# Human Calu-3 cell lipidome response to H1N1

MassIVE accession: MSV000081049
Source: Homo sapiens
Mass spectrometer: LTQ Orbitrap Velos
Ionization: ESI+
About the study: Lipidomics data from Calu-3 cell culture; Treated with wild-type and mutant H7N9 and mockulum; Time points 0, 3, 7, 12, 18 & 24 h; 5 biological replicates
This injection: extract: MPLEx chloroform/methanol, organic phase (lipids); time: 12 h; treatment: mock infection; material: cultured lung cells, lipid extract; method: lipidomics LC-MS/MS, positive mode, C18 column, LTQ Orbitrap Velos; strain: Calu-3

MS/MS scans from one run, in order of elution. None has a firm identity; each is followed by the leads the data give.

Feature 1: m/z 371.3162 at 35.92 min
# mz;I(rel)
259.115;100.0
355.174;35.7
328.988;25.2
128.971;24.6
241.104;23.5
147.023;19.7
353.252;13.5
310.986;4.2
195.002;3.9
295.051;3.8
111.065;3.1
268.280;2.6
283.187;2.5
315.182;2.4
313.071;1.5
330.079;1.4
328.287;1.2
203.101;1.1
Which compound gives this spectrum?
Ion formula C22H43O4+; adduct and structure open. A better scan would help confirm this. Some main peaks are unassigned, so the spectrum may be mixed.

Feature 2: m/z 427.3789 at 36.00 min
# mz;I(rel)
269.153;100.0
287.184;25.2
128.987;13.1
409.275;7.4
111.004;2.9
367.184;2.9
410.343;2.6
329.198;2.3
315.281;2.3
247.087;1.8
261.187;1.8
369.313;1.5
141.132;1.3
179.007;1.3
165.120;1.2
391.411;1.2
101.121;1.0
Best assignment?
Ion formula C26H51O4+; adduct and structure open. A better scan would help confirm this. Some main peaks are unassigned, so the spectrum may be mixed.

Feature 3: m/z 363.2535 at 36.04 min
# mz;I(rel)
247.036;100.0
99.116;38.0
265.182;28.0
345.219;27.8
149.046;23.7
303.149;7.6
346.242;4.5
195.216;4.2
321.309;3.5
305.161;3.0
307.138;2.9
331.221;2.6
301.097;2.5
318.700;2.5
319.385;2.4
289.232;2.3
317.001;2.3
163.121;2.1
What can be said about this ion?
Ion formula C22H35O4+; adduct and structure open. A better scan would help confirm this. Some main peaks are unassigned, so the spectrum may be mixed.

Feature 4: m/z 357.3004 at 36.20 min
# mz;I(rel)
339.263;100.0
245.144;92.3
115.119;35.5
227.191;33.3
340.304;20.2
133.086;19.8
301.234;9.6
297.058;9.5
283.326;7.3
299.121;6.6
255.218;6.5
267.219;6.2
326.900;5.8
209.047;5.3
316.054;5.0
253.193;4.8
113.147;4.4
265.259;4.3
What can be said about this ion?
Best ion formula, uncertain: C21H41O4+. A better scan would help confirm this. Some main peaks are unassigned, so the spectrum may be mixed.

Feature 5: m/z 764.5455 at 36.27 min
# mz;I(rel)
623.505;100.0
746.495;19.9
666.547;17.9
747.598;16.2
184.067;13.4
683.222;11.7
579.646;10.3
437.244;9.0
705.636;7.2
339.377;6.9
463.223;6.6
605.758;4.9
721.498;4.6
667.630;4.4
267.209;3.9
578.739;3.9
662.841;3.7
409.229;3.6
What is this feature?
Best ion formula, uncertain: C40H79NO10P+. Class: Glycerophospholipids.
Peak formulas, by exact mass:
  m/z 666.547 C36H77NO7P+ (C4H2O3 lost)
  m/z 623.505 C37H70NO4P+•

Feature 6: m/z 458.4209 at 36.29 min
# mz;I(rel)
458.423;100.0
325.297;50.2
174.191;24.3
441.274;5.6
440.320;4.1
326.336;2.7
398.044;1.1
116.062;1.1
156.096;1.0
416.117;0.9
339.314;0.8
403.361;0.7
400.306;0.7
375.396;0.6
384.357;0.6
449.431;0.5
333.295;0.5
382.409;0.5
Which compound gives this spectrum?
Likely formula C27H55NO4 ([M+H]+, ion C27H56NO4+). Class: Fatty Acyls. A better scan would help confirm this.

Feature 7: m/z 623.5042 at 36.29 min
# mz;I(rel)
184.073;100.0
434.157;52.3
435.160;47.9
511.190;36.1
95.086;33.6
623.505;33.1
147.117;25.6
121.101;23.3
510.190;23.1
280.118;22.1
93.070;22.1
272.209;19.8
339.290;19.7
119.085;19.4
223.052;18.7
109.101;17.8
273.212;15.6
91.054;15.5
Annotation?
Low-mass fragments fit 147.117 C11H15+, 121.101 C9H13+, 119.085 C9H11+, 109.101 C8H13+, 95.086 C7H11+, 93.070 C7H9+, 91.054 C7H7+. Commonly read as 91.054 (benzyl or tropylium), though other structures fit.

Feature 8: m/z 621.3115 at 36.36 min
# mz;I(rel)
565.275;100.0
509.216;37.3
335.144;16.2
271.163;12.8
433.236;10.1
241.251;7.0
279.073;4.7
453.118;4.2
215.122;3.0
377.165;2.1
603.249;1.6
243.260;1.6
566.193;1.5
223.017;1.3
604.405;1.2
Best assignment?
Ion formula C33H51O7P2+; adduct and structure open. A better scan would help confirm this. Some main peaks are unassigned, so the spectrum may be mixed.

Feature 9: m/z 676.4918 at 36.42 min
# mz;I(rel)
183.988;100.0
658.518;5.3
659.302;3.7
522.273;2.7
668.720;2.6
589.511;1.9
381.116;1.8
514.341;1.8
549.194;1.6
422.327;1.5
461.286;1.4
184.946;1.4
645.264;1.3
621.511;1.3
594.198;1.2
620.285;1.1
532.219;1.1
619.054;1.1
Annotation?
Best ion formula, uncertain: C36H71NO8P+.

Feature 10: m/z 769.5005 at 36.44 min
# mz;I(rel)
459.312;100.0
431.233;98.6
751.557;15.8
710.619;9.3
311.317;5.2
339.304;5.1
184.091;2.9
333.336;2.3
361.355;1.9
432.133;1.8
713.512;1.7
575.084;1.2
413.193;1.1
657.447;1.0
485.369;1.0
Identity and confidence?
Best ion formula, uncertain: C40H75NaO10P+. A better scan would help confirm this. Some main peaks are unassigned, so the spectrum may be mixed.

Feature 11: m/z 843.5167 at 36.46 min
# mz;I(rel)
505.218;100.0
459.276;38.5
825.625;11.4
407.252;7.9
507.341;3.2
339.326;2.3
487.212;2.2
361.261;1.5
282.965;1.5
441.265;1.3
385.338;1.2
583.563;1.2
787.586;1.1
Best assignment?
Best ion formula, uncertain: C46H77NaO10P+.
Peak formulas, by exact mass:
  m/z 459.276 C27H39O6+

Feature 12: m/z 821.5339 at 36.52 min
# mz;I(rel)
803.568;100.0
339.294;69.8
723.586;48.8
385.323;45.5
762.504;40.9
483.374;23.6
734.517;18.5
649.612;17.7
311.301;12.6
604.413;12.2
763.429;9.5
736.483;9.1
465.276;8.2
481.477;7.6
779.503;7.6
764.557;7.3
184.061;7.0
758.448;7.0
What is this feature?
Best ion formula, uncertain: C46H78O10P+. A better scan would help confirm this. Some main peaks are unassigned, so the spectrum may be mixed.

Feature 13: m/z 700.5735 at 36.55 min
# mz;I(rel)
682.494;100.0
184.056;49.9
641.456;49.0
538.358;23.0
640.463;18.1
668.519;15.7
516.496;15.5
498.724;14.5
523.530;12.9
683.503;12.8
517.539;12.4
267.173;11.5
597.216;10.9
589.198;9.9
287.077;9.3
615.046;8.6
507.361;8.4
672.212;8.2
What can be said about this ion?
Best ion formula, uncertain: C40H78NO8+. Some main peaks are unassigned, so the spectrum may be mixed.

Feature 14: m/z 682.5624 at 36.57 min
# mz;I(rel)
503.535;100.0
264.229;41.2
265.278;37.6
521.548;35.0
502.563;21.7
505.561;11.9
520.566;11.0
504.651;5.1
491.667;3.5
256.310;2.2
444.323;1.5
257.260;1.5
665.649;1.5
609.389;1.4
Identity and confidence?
Likely inorganic or metal-containing ion.

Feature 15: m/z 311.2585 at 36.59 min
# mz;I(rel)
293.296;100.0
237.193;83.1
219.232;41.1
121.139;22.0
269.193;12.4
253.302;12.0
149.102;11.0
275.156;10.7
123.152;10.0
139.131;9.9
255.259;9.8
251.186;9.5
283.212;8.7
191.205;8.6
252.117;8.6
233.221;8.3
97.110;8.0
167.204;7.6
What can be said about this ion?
Best ion formula, uncertain: C19H35O3+.
